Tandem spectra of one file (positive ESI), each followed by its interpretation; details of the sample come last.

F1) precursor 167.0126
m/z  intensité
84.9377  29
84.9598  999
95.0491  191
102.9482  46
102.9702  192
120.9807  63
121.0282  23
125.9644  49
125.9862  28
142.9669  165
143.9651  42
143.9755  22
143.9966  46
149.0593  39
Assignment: Reads as inorganic or metal-containing ion. Confidence 0.80. RT = 337 s

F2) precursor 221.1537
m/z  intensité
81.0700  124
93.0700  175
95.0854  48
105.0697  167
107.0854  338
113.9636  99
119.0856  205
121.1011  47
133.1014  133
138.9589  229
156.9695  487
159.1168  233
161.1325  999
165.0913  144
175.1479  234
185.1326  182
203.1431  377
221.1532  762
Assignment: Ion C14H21O2+, likely [M+H]+ of C14H20O2; structure open. Confidence 0.90. RT = 343 s.
Candidates for C14H20O2 [M+H]+, with the chance of each: C=C1CCCC2(C)CC3OC(=O)CC3CC12: 10% | other: 90%
Peaks: 81.0700 C6H9+ | 93.0700 C7H9+ | 95.0854 C7H11+ | 105.0697 C8H9+ | 107.0854 C8H11+ | 119.0856 C9H11+ | 121.1011 C9H13+ | 133.1014 C10H13+ | 159.1168 C12H15+ | 161.1325 C12H17+ | 165.0913 C10H13O2+ | 175.1479 C13H19+ | 185.1326 C14H17+ | 203.1431 C14H19O+ | 221.1532 C14H21O2+ (precursor)

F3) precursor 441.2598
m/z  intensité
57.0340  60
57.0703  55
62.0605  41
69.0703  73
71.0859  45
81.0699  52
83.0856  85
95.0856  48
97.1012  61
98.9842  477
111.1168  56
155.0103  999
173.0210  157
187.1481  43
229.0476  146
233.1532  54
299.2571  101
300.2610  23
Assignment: A weak lead: LPG O-14:1, C20H41O8P, [M+H]+. Confidence 0.64. RT = 351 s.
Peaks: 57.0340 C3H5O+ | 57.0703 C4H9+ | 69.0703 C5H9+ | 71.0859 C5H11+ | 81.0699 C6H9+ | 83.0856 C6H11+ | 95.0856 C7H11+ | 97.1012 C7H13+ | 98.9842 H4O4P+ | 111.1168 C8H15+ | 155.0103 C3H8O5P+ | 173.0210 C3H10O6P+ | 187.1481 C14H19+ | 229.0476 C6H14O7P+ | 233.1532 C15H21O2+ | 299.2571 C18H35O3+

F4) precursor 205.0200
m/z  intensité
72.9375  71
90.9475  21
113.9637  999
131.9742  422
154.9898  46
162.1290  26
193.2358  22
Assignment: Reads as inorganic or metal-containing ion. Confidence 0.80. RT = 341 s

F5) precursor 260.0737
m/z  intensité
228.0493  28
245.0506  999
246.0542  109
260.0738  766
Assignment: Ion formula probably C14H14NO2S+. Confidence 0.86. RT = 341 s.
Peaks: 245.0506 C13H11NO2S+• | 260.0738 C14H14NO2S+ (precursor)

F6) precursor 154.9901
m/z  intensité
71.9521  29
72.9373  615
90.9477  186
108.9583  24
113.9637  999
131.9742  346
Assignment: Reads as inorganic or metal-containing ion. Confidence 0.80. RT = 347 s

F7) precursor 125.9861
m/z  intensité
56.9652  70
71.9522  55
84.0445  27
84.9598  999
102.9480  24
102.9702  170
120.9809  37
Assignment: Probably not a sample metabolite as such: calcium adduct ion, CaC3H4NO2+. Confidence 0.65. RT = 348 s

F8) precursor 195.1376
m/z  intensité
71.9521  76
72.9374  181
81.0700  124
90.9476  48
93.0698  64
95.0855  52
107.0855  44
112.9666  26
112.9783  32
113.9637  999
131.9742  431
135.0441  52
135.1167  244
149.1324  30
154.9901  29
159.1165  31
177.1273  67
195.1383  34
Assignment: Ion C12H19O2+, likely [M+H]+ of C12H18O2; structure open. Some main peaks are unassigned, so the spectrum may be mixed. RT = 344 s

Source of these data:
Species: Rattus norvegicus
MS platform: Q Exactive
Extract: 50% MeOH
Method: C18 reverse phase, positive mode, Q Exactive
Material: cecum
Setting: site NY
Project: CMI - SEED - Cecum Metabolomics
Repository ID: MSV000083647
